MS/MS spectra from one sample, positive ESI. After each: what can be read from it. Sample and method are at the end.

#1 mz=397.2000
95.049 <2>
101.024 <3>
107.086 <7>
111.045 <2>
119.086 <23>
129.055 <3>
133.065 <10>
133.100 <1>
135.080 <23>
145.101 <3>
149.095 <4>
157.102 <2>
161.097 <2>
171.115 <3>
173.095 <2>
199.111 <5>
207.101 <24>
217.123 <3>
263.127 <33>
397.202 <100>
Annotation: Ion formula probably C24H29O5+. Observed at 1.1 min.
Ranked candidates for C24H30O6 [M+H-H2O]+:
- Dimethyldibenzylidene sorbitol, Cc1ccc(C2OC3COC(c4ccc(C)c(C)c4)OC3C(C(O)CO)O2)cc1C 10%
- Cc1cc(C)cc(C2OC3COC(c4cc(C)cc(C)c4)OC3C(C(O)CO)O2)c1 3%
- other 87%
Peaks:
- m/z 397.202 precursor
- m/z 263.127 C15H19O4+
- m/z 217.123 C14H17O2+
- m/z 207.101 C12H15O3+
- m/z 199.111 C14H15O+
- m/z 173.095 C12H13O+
- m/z 157.102 C12H13+
- m/z 149.095 C10H13O+
- m/z 145.101 C11H13+
- m/z 135.080 C9H11O+
- m/z 133.100 C10H13+
- m/z 133.065 C9H9O+
- m/z 129.055 C6H9O3+
- m/z 119.086 C9H11+
- m/z 107.086 C8H11+
- m/z 101.024 C4H5O3+
- m/z 95.049 C6H7O+

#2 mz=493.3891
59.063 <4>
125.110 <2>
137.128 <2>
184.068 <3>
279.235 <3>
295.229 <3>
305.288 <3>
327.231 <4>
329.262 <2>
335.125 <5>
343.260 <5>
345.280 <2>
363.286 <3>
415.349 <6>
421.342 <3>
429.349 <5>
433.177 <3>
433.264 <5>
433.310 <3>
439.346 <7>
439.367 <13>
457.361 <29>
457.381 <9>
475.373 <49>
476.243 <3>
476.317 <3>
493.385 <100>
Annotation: Ion formula probably C30H53O5+. Observed at 1.1 min.

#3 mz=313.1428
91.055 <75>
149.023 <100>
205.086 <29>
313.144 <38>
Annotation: Likely Benzyl butyl phthalate, CCCCOC(=O)c1ccccc1C(=O)OCc1ccccc1 or a close isomer (C19H20O4, [M+H]+). Class: Benzene and substituted derivatives. Observed at 1.1 min.
Ranked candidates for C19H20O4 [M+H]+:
- Benzyl butyl phthalate, CCCCOC(=O)c1ccccc1C(=O)OCc1ccccc1 45%
- other 55%
Peaks:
- m/z 313.144 precursor
- m/z 205.086 C12H13O3+
- m/z 149.023 C8H5O3+
- m/z 91.055 C7H7+

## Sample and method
Species: Homo sapiens
Sample metadata: material: plasma; clinical group: Pre-diabetic; neuropathy: no neuropathy; method: reversed-phase LC-MS QTOF positive mode
Dataset: Metabolomics Workbench ST000744 - GNPS - Metabolomics of intensive weight management clinic (IWMC) weight loss
